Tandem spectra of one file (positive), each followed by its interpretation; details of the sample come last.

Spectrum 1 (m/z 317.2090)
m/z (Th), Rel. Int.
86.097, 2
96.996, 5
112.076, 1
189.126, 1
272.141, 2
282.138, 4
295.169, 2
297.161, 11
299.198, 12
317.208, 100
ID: Low-mass fragments fit 112.076 C6H10NO+, 86.097 C5H12N+. tR 11.9 min.

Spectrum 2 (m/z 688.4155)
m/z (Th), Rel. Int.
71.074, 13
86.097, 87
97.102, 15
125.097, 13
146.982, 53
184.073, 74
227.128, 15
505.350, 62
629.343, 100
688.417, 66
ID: Probably PC 25:1;O2, C33H64NO10P, as [M+Na]+. (p = 0.87). tR 11.9 min.
Assigned peaks: 688.417: C33H64NNaO10P+ (precursor) | 629.343: C30H55NaO10P+ (loss of C3H9N) | 227.128: C12H19O4+ | 146.982: C2H5NaO4P+ | 125.097: C8H13O+ | 97.102: C7H13+ | 86.097: C5H12N+

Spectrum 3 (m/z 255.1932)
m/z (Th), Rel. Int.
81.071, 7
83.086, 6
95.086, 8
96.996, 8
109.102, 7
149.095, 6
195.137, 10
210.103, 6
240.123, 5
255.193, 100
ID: Unassigned. tR 11.9 min.

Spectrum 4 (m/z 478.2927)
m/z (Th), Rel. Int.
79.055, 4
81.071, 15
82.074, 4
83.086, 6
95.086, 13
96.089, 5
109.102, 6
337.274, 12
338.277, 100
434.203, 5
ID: Tentative composition C23H45NO7P+. tR 11.9 min.

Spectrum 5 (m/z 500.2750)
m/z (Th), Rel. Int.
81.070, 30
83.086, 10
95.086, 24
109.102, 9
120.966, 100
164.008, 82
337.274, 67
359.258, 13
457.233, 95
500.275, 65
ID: Ion formula C23H44NNaO7P+; adduct and structure open. (p = 1.00). tR 11.9 min.
Assigned peaks: 500.275: C23H44NNaO7P+ (precursor) | 457.233: C21H39NaO7P+ (loss of C2H5N) | 337.274: C21H37O3+ (loss of C2H7NNaO4P) | 164.008: C2H8NNaO4P+ | 109.102: C8H13+ | 95.086: C7H11+ | 83.086: C6H11+ | 81.070: C6H9+

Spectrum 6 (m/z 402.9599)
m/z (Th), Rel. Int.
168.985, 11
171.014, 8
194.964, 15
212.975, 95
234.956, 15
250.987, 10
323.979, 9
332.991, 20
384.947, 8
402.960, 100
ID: Reads as inorganic or metal-containing ion. (p = 0.80). tR 12.0 min.

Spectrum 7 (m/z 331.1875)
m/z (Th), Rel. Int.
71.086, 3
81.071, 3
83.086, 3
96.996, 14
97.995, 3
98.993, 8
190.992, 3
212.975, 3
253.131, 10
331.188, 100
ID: Ion formula C18H28NaO4+; adduct and structure open. This ion alone may not settle the call. tR 12.1 min.

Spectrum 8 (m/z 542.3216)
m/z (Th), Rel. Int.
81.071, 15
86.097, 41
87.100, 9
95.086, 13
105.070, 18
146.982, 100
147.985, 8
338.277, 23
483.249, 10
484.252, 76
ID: Likely formula C26H50NO7P ([M+Na]+, ion C26H50NNaO7P+). (p = 0.95). tR 12.1 min.
Assigned peaks: 483.249: C23H41NaO7P+ (loss of C3H9N) | 146.982: C2H5NaO4P+ | 105.070: C8H9+ | 95.086: C7H11+ | 86.097: C5H12N+ | 81.071: C6H9+

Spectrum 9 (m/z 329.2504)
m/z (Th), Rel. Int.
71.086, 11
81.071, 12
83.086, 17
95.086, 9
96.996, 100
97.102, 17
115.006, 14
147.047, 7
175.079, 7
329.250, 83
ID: Low-mass fragments fit 97.102 C7H13+, 95.086 C7H11+, 83.086 C6H11+, 81.071 C6H9+. tR 12.1 min.

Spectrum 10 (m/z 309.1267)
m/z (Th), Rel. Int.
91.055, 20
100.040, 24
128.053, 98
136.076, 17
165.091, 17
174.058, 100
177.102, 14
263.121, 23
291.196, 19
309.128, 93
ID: [M+H]+ of C15H20N2O3S, probably benzylpenilloic acid, CC1(C)SC(CNC(=O)Cc2ccccc2)NC1C(=O)O. (p = 0.76). tR 12.1 min.
Assigned peaks: 309.128: C15H21N2O3S+ (precursor) | 263.121: C14H19N2OS+ (loss of CH2O2) | 177.102: C10H13N2O+ (loss of C5H8O2S) | 174.058: C7H12NO2S+ (loss of C8H9NO) | 165.091: C10H13O2+ (loss of C5H8N2OS) | 136.076: C8H10NO+ (loss of C7H11NO2S) | 128.053: C6H10NS+ (loss of C9H11NO3) | 100.040: C4H6NO2+ | 91.055: C7H7+ benzyl/tropylium
Chance of each structure for C15H20N2O3S [M+H]+: 0.76 benzylpenilloic acid, CC1(C)SC(CNC(=O)Cc2ccccc2)NC1C(=O)O | 0.24 not listed

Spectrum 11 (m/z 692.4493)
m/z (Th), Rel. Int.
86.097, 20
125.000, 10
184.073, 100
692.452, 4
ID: Tentative composition C35H67NO10P+. tR 12.2 min.
Assigned peaks: 692.452: C35H67NO10P+ (precursor) | 184.073: C5H15NO4P+ | 125.000: C2H6O4P+ | 86.097: C5H12N+

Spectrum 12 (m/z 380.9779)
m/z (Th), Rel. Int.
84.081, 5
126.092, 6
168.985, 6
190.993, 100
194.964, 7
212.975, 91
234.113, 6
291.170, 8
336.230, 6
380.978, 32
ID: The ion at 190.993 would be the monomer if this is a proton-bound dimer. Low-mass fragments fit 126.092 C7H12NO+, 84.081 C5H10N+. tR 12.2 min.

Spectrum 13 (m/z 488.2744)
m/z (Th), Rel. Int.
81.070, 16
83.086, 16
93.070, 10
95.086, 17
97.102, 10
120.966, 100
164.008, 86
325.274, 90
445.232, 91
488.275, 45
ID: Ion formula C22H44NNaO7P+; adduct and structure open. tR 12.2 min.

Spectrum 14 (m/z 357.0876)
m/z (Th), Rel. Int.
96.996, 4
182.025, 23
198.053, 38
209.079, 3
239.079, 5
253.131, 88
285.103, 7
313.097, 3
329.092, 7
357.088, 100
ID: Tentatively Penicillin G, CC1(C)SC2C(NC(=O)Cc3ccccc3)C(=O)N2C1C(=O)O or a related isomer (C16H18N2O4S, [M+Na]+). Class: Peptidomimetics. (p = 0.64). tR 12.3 min.
Assigned peaks: 357.088: C16H18N2NaO4S+ (precursor) | 253.131: C14H18N2NaO+ (loss of C2O3S) | 239.079: C12H12N2NaO2+ (loss of C4H6O2S) | 198.053: C10H9NNaO2+ (loss of C6H9NO2S) | 96.996: CH5O3S+
Chance of each structure for C16H18N2O4S [M+Na]+: 0.64 Penicillin G, CC1(C)SC2C(NC(=O)Cc3ccccc3)C(=O)N2C1C(=O)O | 0.08 CC1(C)SC(C2N=C(Cc3ccccc3)OC2=O)NC1C(=O)O | 0.05 COC1(N=Cc2ccccc2)C(=O)N2C(C(=O)O)C(C)(C)SC21 | 0.23 not listed

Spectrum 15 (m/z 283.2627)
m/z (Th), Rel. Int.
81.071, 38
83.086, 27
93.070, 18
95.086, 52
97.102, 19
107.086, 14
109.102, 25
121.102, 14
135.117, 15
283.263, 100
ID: Likely formula C18H34O2 ([M+H]+, ion C18H35O2+). (p = 0.78). tR 12.4 min.
Assigned peaks: 283.263: C18H35O2+ (precursor) | 135.117: C10H15+ (loss of C8H20O2) | 121.102: C9H13+ (loss of C9H22O2) | 109.102: C8H13+ (loss of C10H22O2) | 107.086: C8H11+ (loss of C10H24O2) | 97.102: C7H13+ (loss of C11H22O2) | 95.086: C7H11+ (loss of C11H24O2) | 93.070: C7H9+ (loss of C11H26O2) | 83.086: C6H11+ | 81.071: C6H9+

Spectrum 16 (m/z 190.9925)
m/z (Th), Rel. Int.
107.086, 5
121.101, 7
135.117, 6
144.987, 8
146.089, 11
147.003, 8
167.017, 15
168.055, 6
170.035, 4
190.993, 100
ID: Neutral losses: CO2 to 147.003, CH2O2 to 144.987. tR 12.4 min.

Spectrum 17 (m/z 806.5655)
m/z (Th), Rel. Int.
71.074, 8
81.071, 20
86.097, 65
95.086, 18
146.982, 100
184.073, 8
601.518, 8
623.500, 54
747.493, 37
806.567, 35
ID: Likely formula C44H82NO8P ([M+Na]+, ion C44H82NNaO8P+). Class: Glycerophospholipids. (p = 0.82). tR 12.5 min.
Assigned peaks: 806.567: C44H82NNaO8P+ (precursor) | 601.518: C37H70NaO4+ | 146.982: C2H5NaO4P+ | 95.086: C7H11+ | 86.097: C5H12N+ | 81.071: C6H9+

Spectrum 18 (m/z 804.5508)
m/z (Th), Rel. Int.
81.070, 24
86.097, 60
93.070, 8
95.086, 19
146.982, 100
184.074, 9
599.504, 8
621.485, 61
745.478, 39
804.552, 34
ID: A weak lead: PC 36:4, C44H80NO8P, [M+Na]+. (p = 0.60). tR 12.5 min.
Assigned peaks: 804.552: C44H80NNaO8P+ (precursor) | 146.982: C2H5NaO4P+ | 95.086: C7H11+ | 93.070: C7H9+ | 86.097: C5H12N+ | 81.070: C6H9+

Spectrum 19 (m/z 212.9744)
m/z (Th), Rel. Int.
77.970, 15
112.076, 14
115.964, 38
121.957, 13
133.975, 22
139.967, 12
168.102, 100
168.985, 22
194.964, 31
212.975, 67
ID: Neutral losses: H2O to 194.964, CO2 to 168.985. tR 12.6 min.

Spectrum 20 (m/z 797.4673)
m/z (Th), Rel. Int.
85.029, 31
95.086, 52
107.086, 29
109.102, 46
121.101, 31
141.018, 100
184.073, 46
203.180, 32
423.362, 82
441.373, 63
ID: Low-mass fragments fit 121.101 C9H13+, 109.102 C8H13+, 107.086 C8H11+, 95.086 C7H11+, 85.029 C4H5O2+. tR 12.7 min.

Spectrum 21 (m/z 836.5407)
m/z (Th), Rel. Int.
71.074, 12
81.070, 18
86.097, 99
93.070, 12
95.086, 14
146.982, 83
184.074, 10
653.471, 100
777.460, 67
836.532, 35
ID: Probably PC 36:4;O2, C44H80NO10P, as [M+Na]+. (p = 0.73). tR 12.7 min.
Assigned peaks: 146.982: C2H5NaO4P+ | 95.086: C7H11+ | 93.070: C7H9+ | 86.097: C5H12N+ | 81.070: C6H9+

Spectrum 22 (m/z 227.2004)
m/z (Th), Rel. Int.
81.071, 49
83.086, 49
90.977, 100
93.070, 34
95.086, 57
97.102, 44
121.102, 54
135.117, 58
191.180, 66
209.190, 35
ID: Likely formula C14H26O2 ([M+H]+, ion C14H27O2+). (p = 0.89). tR 12.7 min.
Assigned peaks: 209.190: C14H25O+ (loss of H2O) | 191.180: C14H23+ (loss of 2 H2O) | 121.102: C9H13+ (loss of C5H14O2) | 97.102: C7H13+ (loss of C7H14O2) | 95.086: C7H11+ (loss of C7H16O2) | 93.070: C7H9+ (loss of C7H18O2) | 83.086: C6H11+ (loss of C8H16O2) | 81.071: C6H9+ (loss of C8H18O2)

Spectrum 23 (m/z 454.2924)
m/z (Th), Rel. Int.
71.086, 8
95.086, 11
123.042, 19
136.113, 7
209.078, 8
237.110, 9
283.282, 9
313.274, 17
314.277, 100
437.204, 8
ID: Tentative composition C21H45NO7P+. A better scan would help confirm this. tR 12.8 min.

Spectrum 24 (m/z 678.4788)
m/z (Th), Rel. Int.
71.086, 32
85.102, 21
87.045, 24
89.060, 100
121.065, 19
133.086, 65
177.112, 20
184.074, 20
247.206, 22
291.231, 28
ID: Tentatively CCCCCCCCCc1ccc(OCCOCCOCCOCCOCCOCCOCCOCCOCCOCCO)cc1 or a related isomer (C35H64O11, [M+NH4]+). (p = 0.52). tR 12.8 min.
Assigned peaks: 247.206: C17H27O+ | 184.074: C9H12O4+• | 177.112: C8H17O4+ | 133.086: C6H13O3+ | 121.065: C8H9O+ | 89.060: C4H9O2+ | 87.045: C4H7O2+ | 85.102: C6H13+ | 71.086: C5H11+
Chance of each structure for C35H64O11 [M+NH4]+: 0.17 CCCCCCCCCc1ccc(OCCOCCOCCOCCOCCOCCOCCOCCOCCOCCO)cc1 | 0.14 CCCCCCC(C)(C)c1ccc(OCCOCCOCCOCCOCCOCCOCCOCCOCCOCCO)cc1 | 0.06 CC(C)CC(C)CC(C)c1ccc(OCCOCCOCCOCCOCCOCCOCCOCCOCCOCCO)cc1 | 0.63 not listed

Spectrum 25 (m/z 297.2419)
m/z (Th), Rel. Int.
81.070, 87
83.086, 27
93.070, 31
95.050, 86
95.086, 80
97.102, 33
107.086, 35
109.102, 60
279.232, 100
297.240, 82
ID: Neutral losses: H2O to 279.232. Low-mass fragments fit 109.102 C8H13+, 107.086 C8H11+, 97.102 C7H13+, 95.086 C7H11+, 95.050 C6H7O+, 93.070 C7H9+, 83.086 C6H11+, 81.070 C6H9+. tR 12.8 min.

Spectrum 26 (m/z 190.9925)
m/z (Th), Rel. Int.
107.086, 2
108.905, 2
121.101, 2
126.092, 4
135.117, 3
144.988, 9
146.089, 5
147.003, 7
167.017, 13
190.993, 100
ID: Neutral losses: CO2 to 147.003, CH2O2 to 144.988. tR 12.8 min.

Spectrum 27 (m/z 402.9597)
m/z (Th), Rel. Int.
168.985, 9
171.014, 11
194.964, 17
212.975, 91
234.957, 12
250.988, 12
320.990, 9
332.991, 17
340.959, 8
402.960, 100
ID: Reads as inorganic or metal-containing ion. (p = 0.80). tR 12.8 min.

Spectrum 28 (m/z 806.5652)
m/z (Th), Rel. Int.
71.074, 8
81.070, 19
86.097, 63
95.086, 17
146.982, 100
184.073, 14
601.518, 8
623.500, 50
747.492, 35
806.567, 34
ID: Likely formula C44H82NO8P ([M+Na]+, ion C44H82NNaO8P+). (p = 0.83). tR 12.8 min.
Assigned peaks: 806.567: C44H82NNaO8P+ (precursor) | 601.518: C37H70NaO4+ | 146.982: C2H5NaO4P+ | 95.086: C7H11+ | 86.097: C5H12N+ | 81.070: C6H9+

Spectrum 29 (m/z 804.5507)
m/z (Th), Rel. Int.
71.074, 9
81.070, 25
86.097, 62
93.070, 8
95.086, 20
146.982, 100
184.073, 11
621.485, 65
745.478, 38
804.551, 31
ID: A weak lead: PC 36:4, C44H80NO8P, [M+Na]+. (p = 0.60). tR 12.9 min.
Assigned peaks: 804.551: C44H80NNaO8P+ (precursor) | 146.982: C2H5NaO4P+ | 95.086: C7H11+ | 93.070: C7H9+ | 86.097: C5H12N+ | 81.070: C6H9+

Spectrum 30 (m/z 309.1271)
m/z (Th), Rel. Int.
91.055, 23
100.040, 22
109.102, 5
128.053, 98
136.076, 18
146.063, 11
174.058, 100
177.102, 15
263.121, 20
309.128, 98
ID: [M+H]+ of C15H20N2O3S, probably benzylpenilloic acid, CC1(C)SC(CNC(=O)Cc2ccccc2)NC1C(=O)O. (p = 0.77). tR 13.0 min.
Assigned peaks: 309.128: C15H21N2O3S+ (precursor) | 177.102: C10H13N2O+ (loss of C5H8O2S) | 174.058: C7H12NO2S+ (loss of C8H9NO) | 146.063: C6H12NOS+ (loss of C9H9NO2) | 136.076: C8H10NO+ (loss of C7H11NO2S) | 128.053: C6H10NS+ (loss of C9H11NO3) | 109.102: C8H13+ | 100.040: C4H6NO2+ | 91.055: C7H7+ benzyl/tropylium
Chance of each structure for C15H20N2O3S [M+H]+: 0.77 benzylpenilloic acid, CC1(C)SC(CNC(=O)Cc2ccccc2)NC1C(=O)O | 0.23 not listed

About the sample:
Study organism: Streptomyces
Acquired on: Q Exactive
Study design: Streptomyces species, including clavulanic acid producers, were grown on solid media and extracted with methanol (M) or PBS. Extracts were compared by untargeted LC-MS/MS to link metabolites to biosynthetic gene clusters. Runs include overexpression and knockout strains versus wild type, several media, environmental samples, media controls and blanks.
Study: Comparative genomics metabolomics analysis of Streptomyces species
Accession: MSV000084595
